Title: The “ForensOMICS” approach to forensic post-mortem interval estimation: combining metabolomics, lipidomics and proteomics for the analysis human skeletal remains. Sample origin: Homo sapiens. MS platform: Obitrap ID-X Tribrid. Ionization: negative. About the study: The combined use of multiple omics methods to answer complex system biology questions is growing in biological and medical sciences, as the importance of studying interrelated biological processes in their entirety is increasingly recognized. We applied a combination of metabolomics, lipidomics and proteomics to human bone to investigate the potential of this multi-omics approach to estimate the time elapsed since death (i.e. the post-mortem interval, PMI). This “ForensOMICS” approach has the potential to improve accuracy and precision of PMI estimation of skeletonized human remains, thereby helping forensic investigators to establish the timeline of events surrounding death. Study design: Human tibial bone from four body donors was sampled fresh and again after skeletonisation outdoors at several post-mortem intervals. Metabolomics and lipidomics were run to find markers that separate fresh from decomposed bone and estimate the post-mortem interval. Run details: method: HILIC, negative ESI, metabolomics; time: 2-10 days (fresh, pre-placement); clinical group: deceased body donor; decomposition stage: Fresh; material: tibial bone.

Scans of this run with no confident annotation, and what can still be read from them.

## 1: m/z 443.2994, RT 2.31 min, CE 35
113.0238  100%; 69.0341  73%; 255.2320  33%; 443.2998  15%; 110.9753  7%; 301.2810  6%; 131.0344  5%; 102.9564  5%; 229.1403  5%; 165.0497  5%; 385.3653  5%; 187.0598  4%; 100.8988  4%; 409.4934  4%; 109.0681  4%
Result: Best ion formula, uncertain: C24H43O7-.
Fragment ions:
69.0341: C4H5O-
113.0238: C5H5O3-
131.0344: C5H7O4-
187.0598: C8H11O5-
255.2320: C16H31O2-
443.2998: C24H43O7- (precursor)

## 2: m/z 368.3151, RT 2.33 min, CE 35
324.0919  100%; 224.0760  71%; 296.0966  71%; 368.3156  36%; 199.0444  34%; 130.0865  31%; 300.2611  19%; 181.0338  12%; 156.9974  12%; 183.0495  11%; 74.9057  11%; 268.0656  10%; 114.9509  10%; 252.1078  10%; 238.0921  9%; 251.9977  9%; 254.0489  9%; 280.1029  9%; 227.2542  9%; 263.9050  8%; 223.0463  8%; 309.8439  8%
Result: Composition C22H42NO3-; not identified further. A better scan would help confirm this. Much of the strong signal is not assigned to this ion. The spectrum may be mixed.

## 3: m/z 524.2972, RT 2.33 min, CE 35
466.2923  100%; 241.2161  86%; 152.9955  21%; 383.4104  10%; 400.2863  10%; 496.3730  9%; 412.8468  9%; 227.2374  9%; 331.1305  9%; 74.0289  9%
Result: Tentatively the lipid LPS 18:0 (C24H48NO9P, [M-H]-). A better scan would help confirm this. Confidence 0.67.
Fragment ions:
152.9955: C3H6O5P-
227.2374: C15H31O-
241.2161: C15H29O2-
466.2923: C22H45NO7P- (loss of C2H2O2)

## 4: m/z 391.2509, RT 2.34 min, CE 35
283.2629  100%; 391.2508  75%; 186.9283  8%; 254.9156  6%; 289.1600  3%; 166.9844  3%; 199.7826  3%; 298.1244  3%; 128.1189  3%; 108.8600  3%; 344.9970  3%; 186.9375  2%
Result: Ion C20H39O5S-, likely [M-H]- of C20H40O5S; structure open. Confidence 0.73.
Possible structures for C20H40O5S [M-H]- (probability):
2-octadecanoyloxyethanesulfonic acid, CCCCCCCCCCCCCCCCCC(=O)OCCS(=O)(=O)O: 0.31
none of these: 0.69
Fragment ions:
283.2629: C18H35O2-
391.2508: C20H39O5S- (precursor)

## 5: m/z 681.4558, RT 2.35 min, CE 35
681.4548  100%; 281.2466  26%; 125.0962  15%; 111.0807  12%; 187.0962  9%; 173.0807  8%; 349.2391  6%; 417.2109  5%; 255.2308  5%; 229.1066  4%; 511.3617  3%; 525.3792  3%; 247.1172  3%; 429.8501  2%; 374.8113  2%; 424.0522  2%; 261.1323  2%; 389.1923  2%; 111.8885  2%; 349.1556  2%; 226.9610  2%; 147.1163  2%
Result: Best ion formula, uncertain: C38H65O10-.
Fragment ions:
111.0807: C7H11O-
125.0962: C8H13O-
147.1163: C11H15-
173.0807: C8H13O4-
187.0962: C9H15O4-
229.1066: C11H17O5-
247.1172: C11H19O6-
255.2308: C16H31O2-
261.1323: C12H21O6-
281.2466: C18H33O2-
417.2109: C20H33O9-
511.3617: C29H51O7-
681.4548: C38H65O10- (precursor)

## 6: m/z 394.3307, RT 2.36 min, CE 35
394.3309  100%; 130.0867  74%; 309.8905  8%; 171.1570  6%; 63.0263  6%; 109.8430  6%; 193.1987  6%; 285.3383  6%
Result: Best ion formula, uncertain: C24H44NO3-. Confidence 0.59. The spectrum may be mixed.
Fragment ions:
130.0867: C6H12NO2-
394.3309: C24H44NO3- (precursor)

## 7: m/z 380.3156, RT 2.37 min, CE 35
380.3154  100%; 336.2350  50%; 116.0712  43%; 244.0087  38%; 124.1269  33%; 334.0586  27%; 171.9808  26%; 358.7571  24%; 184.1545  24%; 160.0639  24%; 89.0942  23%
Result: Best ion formula, uncertain: C23H42NO3-. A better scan would help confirm this. Much of the strong signal is not assigned to this ion.

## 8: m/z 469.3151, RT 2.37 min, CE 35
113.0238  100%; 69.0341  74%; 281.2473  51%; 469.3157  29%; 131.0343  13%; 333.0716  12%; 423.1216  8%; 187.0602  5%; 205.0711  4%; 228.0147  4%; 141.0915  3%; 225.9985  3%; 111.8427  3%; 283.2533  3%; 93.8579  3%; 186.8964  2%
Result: Best ion formula, uncertain: C26H45O7-.
Fragment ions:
69.0341: C4H5O-
113.0238: C5H5O3-
131.0343: C5H7O4-
187.0602: C8H11O5-
205.0711: C8H13O6-
281.2473: C18H33O2-
469.3157: C26H45O7- (precursor)

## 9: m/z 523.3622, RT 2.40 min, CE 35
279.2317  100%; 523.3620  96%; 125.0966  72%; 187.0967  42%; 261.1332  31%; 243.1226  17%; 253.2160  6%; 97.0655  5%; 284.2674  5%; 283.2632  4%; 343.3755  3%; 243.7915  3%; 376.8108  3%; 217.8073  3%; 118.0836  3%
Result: Best ion formula, uncertain: C30H51O7-.
Fragment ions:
97.0655: C6H9O-
125.0966: C8H13O-
187.0967: C9H15O4-
243.1226: C12H19O5-
253.2160: C16H29O2-
261.1332: C12H21O6-
279.2317: C18H31O2-
283.2632: C18H35O2-
523.3620: C30H51O7- (precursor)

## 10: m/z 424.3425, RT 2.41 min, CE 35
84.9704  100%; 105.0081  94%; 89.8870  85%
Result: Best ion formula, uncertain: C25H46NO4-. A better scan would help confirm this.

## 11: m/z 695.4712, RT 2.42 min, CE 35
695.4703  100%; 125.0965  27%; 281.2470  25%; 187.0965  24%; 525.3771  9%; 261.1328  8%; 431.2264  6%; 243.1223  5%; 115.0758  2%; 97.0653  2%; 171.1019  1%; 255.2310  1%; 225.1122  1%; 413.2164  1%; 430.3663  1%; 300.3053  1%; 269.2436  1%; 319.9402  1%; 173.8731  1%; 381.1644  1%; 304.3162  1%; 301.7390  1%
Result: Best ion formula, uncertain: C39H67O10-. Class: Glycerolipids. Confidence 0.86.
Fragment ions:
97.0653: C6H9O-
115.0758: C6H11O2-
125.0965: C8H13O-
171.1019: C9H15O3-
187.0965: C9H15O4-
243.1223: C12H19O5-
255.2310: C16H31O2-
261.1328: C12H21O6-
281.2470: C18H33O2-
431.2264: C21H35O9-
525.3771: C30H53O7-
695.4703: C39H67O10- (precursor)

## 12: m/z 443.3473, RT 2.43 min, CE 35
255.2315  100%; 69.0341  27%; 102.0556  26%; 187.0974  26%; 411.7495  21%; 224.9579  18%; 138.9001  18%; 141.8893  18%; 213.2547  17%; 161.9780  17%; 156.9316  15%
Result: Best ion formula, uncertain: C24H47N2O5-. Confidence 0.66.
Possible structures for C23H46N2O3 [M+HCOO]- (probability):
pendecamaine, CCCCCCCCCCCCCCCC(=O)NCCC[N+](C)(C)CC(=O)[O-]: 0.30
none of these: 0.70
Fragment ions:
69.0341: C4H5O-
102.0556: C4H8NO2-
187.0974: C9H15O4-
255.2315: C16H31O2-

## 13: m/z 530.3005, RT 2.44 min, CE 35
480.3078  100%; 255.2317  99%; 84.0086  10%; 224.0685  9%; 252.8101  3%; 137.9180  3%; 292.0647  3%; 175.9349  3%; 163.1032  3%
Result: Composition C24H50ClNO7P-; not identified further. Confidence 0.99.
Fragment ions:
84.0086: C3H2NO2-
255.2317: C16H31O2-

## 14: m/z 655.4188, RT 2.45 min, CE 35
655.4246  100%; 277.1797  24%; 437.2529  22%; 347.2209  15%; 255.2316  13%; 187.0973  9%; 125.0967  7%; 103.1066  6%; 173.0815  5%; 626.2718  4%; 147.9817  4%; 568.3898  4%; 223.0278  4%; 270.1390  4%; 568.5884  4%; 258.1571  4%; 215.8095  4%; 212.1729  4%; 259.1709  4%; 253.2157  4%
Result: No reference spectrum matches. No formula scored well.

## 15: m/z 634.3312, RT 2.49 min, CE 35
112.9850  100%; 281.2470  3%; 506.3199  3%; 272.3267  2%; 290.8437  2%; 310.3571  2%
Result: Best ion formula, uncertain: C28H54NNaO11P-. This ion alone may not settle the call. Confidence 0.73.
Fragment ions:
112.9850: C2H2NaO4-

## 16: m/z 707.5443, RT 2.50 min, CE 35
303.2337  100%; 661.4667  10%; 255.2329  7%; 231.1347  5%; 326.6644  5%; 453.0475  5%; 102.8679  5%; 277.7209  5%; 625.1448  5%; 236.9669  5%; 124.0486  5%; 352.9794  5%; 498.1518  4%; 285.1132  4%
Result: Best ion formula, uncertain: C42H75O8-. The spectrum may be mixed.

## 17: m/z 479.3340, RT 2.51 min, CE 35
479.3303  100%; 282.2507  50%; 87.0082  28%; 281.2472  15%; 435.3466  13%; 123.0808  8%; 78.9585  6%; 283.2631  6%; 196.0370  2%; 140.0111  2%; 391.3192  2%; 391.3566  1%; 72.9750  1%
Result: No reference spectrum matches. No formula scored well.

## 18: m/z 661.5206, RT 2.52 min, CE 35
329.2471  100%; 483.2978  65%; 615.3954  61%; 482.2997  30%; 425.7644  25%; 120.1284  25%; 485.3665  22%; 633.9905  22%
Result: Best ion formula, uncertain: C44H69O4-. A better scan would help confirm this. Much of the strong signal is not assigned to this ion. The spectrum may be mixed.

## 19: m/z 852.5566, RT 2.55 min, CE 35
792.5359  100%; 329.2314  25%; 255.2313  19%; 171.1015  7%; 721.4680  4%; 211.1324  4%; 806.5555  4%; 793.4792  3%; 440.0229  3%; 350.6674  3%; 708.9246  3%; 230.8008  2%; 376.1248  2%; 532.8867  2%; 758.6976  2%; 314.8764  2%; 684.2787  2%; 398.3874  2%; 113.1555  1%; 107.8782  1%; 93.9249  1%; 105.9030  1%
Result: Tentatively the lipid PC 34:1;O3 (C42H82NO11P, [M+HCOO]-). Confidence 0.54.
Fragment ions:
171.1015: C9H15O3-
211.1324: C12H19O3-
255.2313: C16H31O2-
329.2314: C18H33O5-
792.5359: C41H79NO11P- (loss of C2H4O2)

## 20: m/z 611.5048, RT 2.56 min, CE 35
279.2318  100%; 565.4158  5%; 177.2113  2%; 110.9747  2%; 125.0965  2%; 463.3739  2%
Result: Ion C40H67O4-, likely [M-H]- of C40H68O4; structure open. A better scan would help confirm this. Confidence 0.86.
Possible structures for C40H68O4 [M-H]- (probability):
CCCCCC=CCC=CCC=CC(CCCCCCCC(=O)O)OC(=O)CCCCCCCC=CCC=CCCCCC: 0.24
CCCCCC=CCC=CCCCCCCCC(=O)OCC=CCOC(=O)CCCCCCCC=CCC=CCCCCC: 0.03
CCC=CCC=CCC=CCC=CCCCCCCCCC(=O)OC(C=CCCCCCCCC)CCCCCCC(=O)O: 0.03
none of these: 0.70
Fragment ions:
279.2318: C18H31O2-

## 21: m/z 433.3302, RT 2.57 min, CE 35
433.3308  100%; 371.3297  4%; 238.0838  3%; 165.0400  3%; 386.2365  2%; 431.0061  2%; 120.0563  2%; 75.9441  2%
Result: Composition C27H45O4-; not identified further. A better scan would help confirm this.

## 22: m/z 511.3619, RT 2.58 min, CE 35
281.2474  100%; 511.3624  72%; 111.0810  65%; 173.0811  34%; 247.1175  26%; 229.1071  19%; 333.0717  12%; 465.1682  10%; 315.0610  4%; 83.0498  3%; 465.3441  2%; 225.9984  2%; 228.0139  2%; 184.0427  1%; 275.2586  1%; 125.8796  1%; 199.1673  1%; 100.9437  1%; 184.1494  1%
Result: Best ion formula, uncertain: C29H51O7-.
Fragment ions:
111.0810: C7H11O-
173.0811: C8H13O4-
229.1071: C11H17O5-
247.1175: C11H19O6-
281.2474: C18H33O2-
511.3624: C29H51O7- (precursor)
